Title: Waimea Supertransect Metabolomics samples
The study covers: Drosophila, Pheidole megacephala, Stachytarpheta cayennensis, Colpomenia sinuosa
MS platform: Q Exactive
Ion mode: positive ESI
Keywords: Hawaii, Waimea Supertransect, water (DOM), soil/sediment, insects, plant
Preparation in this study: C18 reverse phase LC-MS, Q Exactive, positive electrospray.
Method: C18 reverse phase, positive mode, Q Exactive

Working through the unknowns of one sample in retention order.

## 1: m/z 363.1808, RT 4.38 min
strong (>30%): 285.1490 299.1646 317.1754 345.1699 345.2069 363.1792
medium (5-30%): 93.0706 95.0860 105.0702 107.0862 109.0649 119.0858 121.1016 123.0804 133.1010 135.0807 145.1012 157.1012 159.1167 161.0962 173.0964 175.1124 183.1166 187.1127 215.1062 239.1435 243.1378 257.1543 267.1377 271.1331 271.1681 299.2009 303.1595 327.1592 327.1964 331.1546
C20H27O6+; most likely C20H26O6 as [M+H]+. No structure assigned.
Peak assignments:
363.1792 C20H27O6+ (precursor)
345.1699 C20H25O5+ (loss of H2O)
331.1546 C19H23O5+ (loss of CH4O)
327.1592 C20H23O4+ (loss of 2 H2O)
317.1754 C19H25O4+ (loss of CH2O2)
303.1595 C18H23O4+ (loss of C2H4O2)
299.1646 C19H23O3+ (loss of CH2O2 + H2O)
285.1490 C18H21O3+ (loss of C2H6O3)
271.1331 C17H19O3+ (loss of C3H8O3)
267.1377 C18H19O2+ (loss of C2H8O4)
257.1543 C17H21O2+ (loss of C3H6O4)
243.1378 C16H19O2+ (loss of C4H8O4)
239.1435 C17H19O+ (loss of C3H8O5)
215.1062 C14H15O2+ (loss of C6H12O4)
187.1127 C13H15O+ (loss of C7H12O5)
183.1166 C14H15+ (loss of C6H12O6)
175.1124 C12H15O+ (loss of C8H12O5)
173.0964 C12H13O+ (loss of C8H14O5)
161.0962 C11H13O+
159.1167 C12H15+
157.1012 C12H13+
145.1012 C11H13+
135.0807 C9H11O+
133.1010 C10H13+
123.0804 C8H11O+
121.1016 C9H13+
119.0858 C9H11+
109.0649 C7H9O+
107.0862 C8H11+
105.0702 C8H9+
95.0860 C7H11+
93.0706 C7H9+

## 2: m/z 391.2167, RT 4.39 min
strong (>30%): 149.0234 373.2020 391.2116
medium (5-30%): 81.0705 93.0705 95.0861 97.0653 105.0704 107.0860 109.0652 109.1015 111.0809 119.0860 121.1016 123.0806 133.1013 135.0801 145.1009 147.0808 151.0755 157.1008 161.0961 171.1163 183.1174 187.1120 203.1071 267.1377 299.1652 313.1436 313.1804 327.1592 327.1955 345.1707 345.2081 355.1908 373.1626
Low-mass fragments fit 157.1008 C12H13+, 145.1009 C11H13+, 133.1013 C10H13+, 121.1016 C9H13+, 119.0860 C9H11+, 111.0809 C7H11O+, 109.1015 C8H13+, 109.0652 C7H9O+, 107.0860 C8H11+, 105.0704 C8H9+, 97.0653 C6H9O+, 95.0861 C7H11+, 93.0705 C7H9+, 81.0705 C6H9+. No formula scored well. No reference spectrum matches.

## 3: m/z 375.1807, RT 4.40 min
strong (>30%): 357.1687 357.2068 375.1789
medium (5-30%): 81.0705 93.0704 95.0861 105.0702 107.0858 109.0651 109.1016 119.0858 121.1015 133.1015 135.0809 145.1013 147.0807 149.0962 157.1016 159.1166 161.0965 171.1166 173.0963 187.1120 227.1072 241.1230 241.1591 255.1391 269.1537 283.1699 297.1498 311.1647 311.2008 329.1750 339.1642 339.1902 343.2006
Mass differences fit CH2O2 to 329.1750, CH2O2 + H2O to 311.1647. Low-mass fragments fit 171.1166 C13H15+, 159.1166 C12H15+, 157.1016 C12H13+, 145.1013 C11H13+, 135.0809 C9H11O+, 133.1015 C10H13+, 121.1015 C9H13+, 119.0858 C9H11+, 109.1016 C8H13+, 107.0858 C8H11+, 105.0702 C8H9+, 95.0861 C7H11+, 93.0704 C7H9+, 81.0705 C6H9+. No formula scored well. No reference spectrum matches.

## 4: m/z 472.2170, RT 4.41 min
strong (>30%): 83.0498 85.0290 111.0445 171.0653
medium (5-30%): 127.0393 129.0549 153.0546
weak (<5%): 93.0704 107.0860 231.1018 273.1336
Best ion formula, uncertain: C22H34NO10+. A better scan would help confirm this.
Peak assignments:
171.0653 C8H11O4+
153.0546 C8H9O3+
129.0549 C6H9O3+
127.0393 C6H7O3+
111.0445 C6H7O2+
85.0290 C4H5O2+
83.0498 C5H7O+

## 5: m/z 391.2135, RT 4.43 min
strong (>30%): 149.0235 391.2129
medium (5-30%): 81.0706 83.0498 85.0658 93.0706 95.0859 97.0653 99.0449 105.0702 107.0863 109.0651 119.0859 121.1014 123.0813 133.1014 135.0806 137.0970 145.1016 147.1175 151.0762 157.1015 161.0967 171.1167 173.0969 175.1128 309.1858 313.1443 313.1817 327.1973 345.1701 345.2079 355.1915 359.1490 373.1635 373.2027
Best ion formula, uncertain: C22H31O6+. A better scan would help confirm this.
Peak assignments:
391.2129 C22H31O6+ (precursor)
373.2027 C22H29O5+ (loss of H2O)
355.1915 C22H27O4+ (loss of 2 H2O)
345.2079 C21H29O4+ (loss of CH2O2)
345.1701 C20H25O5+ (loss of C2H6O)
327.1973 C21H27O3+ (loss of CH2O2 + H2O)
313.1817 C20H25O3+ (loss of C2H6O3)
313.1443 C19H21O4+ (loss of C3H10O2)
309.1858 C21H25O2+ (loss of CH6O4)
175.1128 C12H15O+
173.0969 C12H13O+
171.1167 C13H15+
161.0967 C11H13O+
157.1015 C12H13+
151.0762 C9H11O2+
149.0235 C8H5O3+
147.1175 C11H15+
145.1016 C11H13+
137.0970 C9H13O+
135.0806 C9H11O+
133.1014 C10H13+
123.0813 C8H11O+
121.1014 C9H13+
119.0859 C9H11+
109.0651 C7H9O+
107.0863 C8H11+
105.0702 C8H9+
99.0449 C5H7O2+
97.0653 C6H9O+
95.0859 C7H11+
93.0706 C7H9+
85.0658 C5H9O+
83.0498 C5H7O+
81.0706 C6H9+

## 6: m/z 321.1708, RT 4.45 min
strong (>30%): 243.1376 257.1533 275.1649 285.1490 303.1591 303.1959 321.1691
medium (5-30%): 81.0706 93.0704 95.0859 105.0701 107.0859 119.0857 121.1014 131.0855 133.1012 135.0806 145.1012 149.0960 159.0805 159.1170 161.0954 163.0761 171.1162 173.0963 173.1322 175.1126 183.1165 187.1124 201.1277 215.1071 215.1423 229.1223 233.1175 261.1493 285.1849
C18H25O5+; most likely C18H24O5 as [M+H]+. No structure assigned.
Peak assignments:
321.1691 C18H25O5+ (precursor)
303.1591 C18H23O4+ (loss of H2O)
285.1490 C18H21O3+ (loss of 2 H2O)
275.1649 C17H23O3+ (loss of CH2O2)
261.1493 C16H21O3+ (loss of C2H4O2)
257.1533 C17H21O2+ (loss of CH2O2 + H2O)
243.1376 C16H19O2+ (loss of C2H6O3)
233.1175 C14H17O3+ (loss of C4H8O2)
229.1223 C15H17O2+ (loss of C3H8O3)
215.1071 C14H15O2+ (loss of C4H10O3)
201.1277 C14H17O+ (loss of C4H8O4)
187.1124 C13H15O+ (loss of C5H10O4)
183.1165 C14H15+ (loss of C4H10O5)
175.1126 C12H15O+ (loss of C6H10O4)
173.1322 C13H17+ (loss of C5H8O5)
173.0963 C12H13O+ (loss of C6H12O4)
163.0761 C10H11O2+ (loss of C8H14O3)
159.1170 C12H15+ (loss of C6H10O5)
159.0805 C11H11O+ (loss of C7H14O4)
149.0960 C10H13O+ (loss of C8H12O4)
145.1012 C11H13+ (loss of C7H12O5)
135.0806 C9H11O+ (loss of C9H14O4)
133.1012 C10H13+ (loss of C8H12O5)
131.0855 C10H11+ (loss of C8H14O5)
121.1014 C9H13+
119.0857 C9H11+
107.0859 C8H11+
105.0701 C8H9+
95.0859 C7H11+
93.0704 C7H9+
81.0706 C6H9+

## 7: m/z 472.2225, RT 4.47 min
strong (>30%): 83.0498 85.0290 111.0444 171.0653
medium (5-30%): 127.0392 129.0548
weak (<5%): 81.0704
Low-mass fragments fit 85.0290 C4H5O2+, 83.0498 C5H7O+. Formula candidates: C28H30N3O4+ (score 0.18, explains 97%). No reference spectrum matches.

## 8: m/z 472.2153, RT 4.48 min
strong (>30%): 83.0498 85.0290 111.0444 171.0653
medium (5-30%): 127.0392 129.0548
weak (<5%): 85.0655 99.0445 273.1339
Best ion formula, uncertain: C22H34NO10+. A better scan would help confirm this.
Peak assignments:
171.0653 C8H11O4+
129.0548 C6H9O3+
127.0392 C6H7O3+
111.0444 C6H7O2+
85.0290 C4H5O2+
83.0498 C5H7O+

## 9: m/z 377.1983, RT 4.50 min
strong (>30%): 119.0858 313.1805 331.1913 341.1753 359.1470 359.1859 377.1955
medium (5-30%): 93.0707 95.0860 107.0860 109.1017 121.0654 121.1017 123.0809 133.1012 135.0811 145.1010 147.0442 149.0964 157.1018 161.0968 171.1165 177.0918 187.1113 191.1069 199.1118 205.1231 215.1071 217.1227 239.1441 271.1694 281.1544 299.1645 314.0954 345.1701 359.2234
C21H29O6+; most likely C21H28O6 as [M+H]+. No structure assigned. Likely class: Prenol lipids.
Peak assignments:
377.1955 C21H29O6+ (precursor)
359.1859 C21H27O5+ (loss of H2O)
345.1701 C20H25O5+ (loss of CH4O)
341.1753 C21H25O4+ (loss of 2 H2O)
331.1913 C20H27O4+ (loss of CH2O2)
313.1805 C20H25O3+ (loss of CH2O2 + H2O)
299.1645 C19H23O3+ (loss of C2H6O3)
281.1544 C19H21O2+ (loss of C2H8O4)
271.1694 C18H23O2+ (loss of C3H6O4)
239.1441 C17H19O+ (loss of C4H10O5)
217.1227 C14H17O2+ (loss of C7H12O4)
215.1071 C14H15O2+ (loss of C7H14O4)
205.1231 C13H17O2+ (loss of C8H12O4)
199.1118 C14H15O+ (loss of C7H14O5)
191.1069 C12H15O2+ (loss of C9H14O4)
187.1113 C13H15O+ (loss of C8H14O5)
177.0918 C11H13O2+
171.1165 C13H15+
161.0968 C11H13O+
157.1018 C12H13+
149.0964 C10H13O+
147.0442 C9H7O2+
145.1010 C11H13+
135.0811 C9H11O+
133.1012 C10H13+
123.0809 C8H11O+
121.1017 C9H13+
121.0654 C8H9O+
119.0858 C9H11+
109.1017 C8H13+
107.0860 C8H11+
95.0860 C7H11+
93.0707 C7H9+

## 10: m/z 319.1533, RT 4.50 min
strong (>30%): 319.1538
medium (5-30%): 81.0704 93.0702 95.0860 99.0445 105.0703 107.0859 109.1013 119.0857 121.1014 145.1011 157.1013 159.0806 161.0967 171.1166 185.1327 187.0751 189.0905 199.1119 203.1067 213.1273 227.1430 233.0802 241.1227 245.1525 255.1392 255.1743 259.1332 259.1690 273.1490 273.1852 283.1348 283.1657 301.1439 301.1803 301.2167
Composition C18H23O5+; not identified further.
Peak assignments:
319.1538 C18H23O5+ (precursor)
301.1439 C18H21O4+ (loss of H2O)
283.1348 C18H19O3+ (loss of 2 H2O)
273.1490 C17H21O3+ (loss of CH2O2)
259.1332 C16H19O3+ (loss of C2H4O2)
255.1392 C17H19O2+ (loss of CH2O2 + H2O)
241.1227 C16H17O2+ (loss of C2H6O3)
227.1430 C16H19O+ (loss of C2H4O4)
213.1273 C15H17O+ (loss of C3H6O4)
203.1067 C13H15O2+ (loss of C5H8O3)
199.1119 C14H15O+ (loss of C4H8O4)
187.0751 C12H11O2+ (loss of C6H12O3)
185.1327 C14H17+ (loss of C4H6O5)
171.1166 C13H15+ (loss of C5H8O5)
161.0967 C11H13O+ (loss of C7H10O4)
159.0806 C11H11O+ (loss of C7H12O4)
157.1013 C12H13+ (loss of C6H10O5)
145.1011 C11H13+ (loss of C7H10O5)
121.1014 C9H13+ (loss of C9H10O5)
119.0857 C9H11+
109.1013 C8H13+
107.0859 C8H11+
105.0703 C8H9+
99.0445 C5H7O2+
95.0860 C7H11+
93.0702 C7H9+
81.0704 C6H9+

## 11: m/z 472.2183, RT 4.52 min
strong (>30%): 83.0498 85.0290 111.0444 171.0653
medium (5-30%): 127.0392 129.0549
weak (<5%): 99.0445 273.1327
C22H34NO10+; most likely C22H30O10 as [M+NH4]+. No structure assigned. A better scan would help confirm this.
Peak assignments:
171.0653 C8H11O4+
129.0549 C6H9O3+
127.0392 C6H7O3+
111.0444 C6H7O2+
85.0290 C4H5O2+
83.0498 C5H7O+

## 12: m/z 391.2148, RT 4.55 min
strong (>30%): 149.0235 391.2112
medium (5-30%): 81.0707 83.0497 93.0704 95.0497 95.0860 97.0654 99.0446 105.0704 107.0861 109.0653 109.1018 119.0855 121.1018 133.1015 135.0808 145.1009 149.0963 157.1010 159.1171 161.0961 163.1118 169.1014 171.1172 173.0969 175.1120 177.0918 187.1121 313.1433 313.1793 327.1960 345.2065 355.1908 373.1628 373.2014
Formula candidates: C21H32N2O3P+ (score 0.54, explains 89%); C22H32ClN2O2+ (score 0.27, explains 85%). If right, neutral C21H31N2O3P, [M+H]+. Assuming C21H32N2O3P+: fragment formulas: 171.1172 C13H15+, 169.1014 C13H13+, 159.1171 C12H15+, 157.1010 C12H13+, 145.1009 C11H13+, 133.1015 C10H13+, 121.1018 C9H13+, 119.0855 C9H11+, 109.1018 C8H13+, 107.0861 C8H11+, 105.0704 C8H9+, 95.0860 C7H11+, 93.0704 C7H9+, 81.0707 C6H9+. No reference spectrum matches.

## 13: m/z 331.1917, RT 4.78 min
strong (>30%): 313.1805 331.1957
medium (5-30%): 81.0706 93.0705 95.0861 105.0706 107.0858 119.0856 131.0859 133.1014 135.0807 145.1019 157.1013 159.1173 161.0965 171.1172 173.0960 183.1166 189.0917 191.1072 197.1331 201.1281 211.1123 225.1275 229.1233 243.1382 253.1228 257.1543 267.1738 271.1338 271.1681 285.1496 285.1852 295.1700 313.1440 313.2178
Mass differences fit C2H6O to 285.1496. Low-mass fragments fit 171.1172 C13H15+, 159.1173 C12H15+, 157.1013 C12H13+, 145.1019 C11H13+, 133.1014 C10H13+, 131.0859 C10H11+, 119.0856 C9H11+, 107.0858 C8H11+, 105.0706 C8H9+, 95.0861 C7H11+, 93.0705 C7H9+, 81.0706 C6H9+. No formula scored well. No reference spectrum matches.

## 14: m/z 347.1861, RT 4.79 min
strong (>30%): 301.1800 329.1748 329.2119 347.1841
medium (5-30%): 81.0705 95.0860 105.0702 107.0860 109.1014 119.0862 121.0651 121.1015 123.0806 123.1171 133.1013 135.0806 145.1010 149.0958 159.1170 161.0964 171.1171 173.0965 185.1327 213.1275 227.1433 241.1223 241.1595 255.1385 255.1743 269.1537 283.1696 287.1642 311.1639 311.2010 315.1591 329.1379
Mass differences fit C6H10O5 to 185.1327. Low-mass fragments fit 171.1171 C13H15+, 159.1170 C12H15+, 145.1010 C11H13+, 133.1013 C10H13+, 123.1171 C9H15+, 121.1015 C9H13+, 119.0862 C9H11+, 109.1014 C8H13+, 107.0860 C8H11+, 105.0702 C8H9+, 95.0860 C7H11+, 81.0705 C6H9+. No formula scored well. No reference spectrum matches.

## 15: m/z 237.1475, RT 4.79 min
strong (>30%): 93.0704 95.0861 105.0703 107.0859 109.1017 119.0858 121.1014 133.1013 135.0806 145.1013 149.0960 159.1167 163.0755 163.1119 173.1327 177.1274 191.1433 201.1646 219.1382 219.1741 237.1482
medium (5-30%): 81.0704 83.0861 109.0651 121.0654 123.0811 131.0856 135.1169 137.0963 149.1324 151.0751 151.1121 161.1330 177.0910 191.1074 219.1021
C14H21O3+; most likely C14H20O3 as [M+H]+. No structure assigned. A better scan would help confirm this.
Peak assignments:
237.1482 C14H21O3+ (precursor)
219.1382 C14H19O2+ (loss of H2O)
191.1433 C13H19O+ (loss of CH2O2)
191.1074 C12H15O2+ (loss of C2H6O)
177.1274 C12H17O+ (loss of C2H4O2)
177.0910 C11H13O2+ (loss of C3H8O)
173.1327 C13H17+ (loss of CH2O2 + H2O)
163.1119 C11H15O+ (loss of C3H6O2)
163.0755 C10H11O2+ (loss of C4H10O)
161.1330 C12H17+ (loss of C2H4O3)
159.1167 C12H15+ (loss of C2H6O3)
151.1121 C10H15O+ (loss of C4H6O2)
151.0751 C9H11O2+ (loss of C5H10O)
149.1324 C11H17+ (loss of C3H4O3)
149.0960 C10H13O+ (loss of C4H8O2)
145.1013 C11H13+ (loss of C3H8O3)
137.0963 C9H13O+ (loss of C5H8O2)
135.1169 C10H15+ (loss of C4H6O3)
135.0806 C9H11O+ (loss of C5H10O2)
133.1013 C10H13+ (loss of C4H8O3)
131.0856 C10H11+ (loss of C4H10O3)
123.0811 C8H11O+ (loss of C6H10O2)
121.1014 C9H13+ (loss of C5H8O3)
121.0654 C8H9O+ (loss of C6H12O2)
119.0858 C9H11+ (loss of C5H10O3)
109.1017 C8H13+ (loss of C6H8O3)
109.0651 C7H9O+ (loss of C7H12O2)
107.0859 C8H11+ (loss of C6H10O3)
105.0703 C8H9+ (loss of C6H12O3)
95.0861 C7H11+ (loss of C7H10O3)
93.0704 C7H9+ (loss of C7H12O3)
83.0861 C6H11+ (loss of C8H10O3)
81.0704 C6H9+ (loss of C8H12O3)
Ranked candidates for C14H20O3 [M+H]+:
CC(=O)C=C(C)C12OOC(C=C1C)CC2(C)C: 16%
foedanolide, CCCCC1C(=O)C(C)=C(C)C12CCC(=O)O2: 4%
something else: 80%

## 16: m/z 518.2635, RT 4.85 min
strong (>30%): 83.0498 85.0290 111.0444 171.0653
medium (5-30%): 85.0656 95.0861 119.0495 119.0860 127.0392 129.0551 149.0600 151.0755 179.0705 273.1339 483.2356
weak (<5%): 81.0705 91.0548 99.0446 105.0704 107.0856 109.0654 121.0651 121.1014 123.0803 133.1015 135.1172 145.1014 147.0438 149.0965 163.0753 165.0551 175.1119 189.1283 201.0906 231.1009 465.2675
Low-mass fragments fit 129.0551 C6H9O3+, 119.0860 C9H11+, 95.0861 C7H11+, 85.0656 C5H9O+, 85.0290 C4H5O2+, 83.0498 C5H7O+. No formula scored well. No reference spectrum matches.
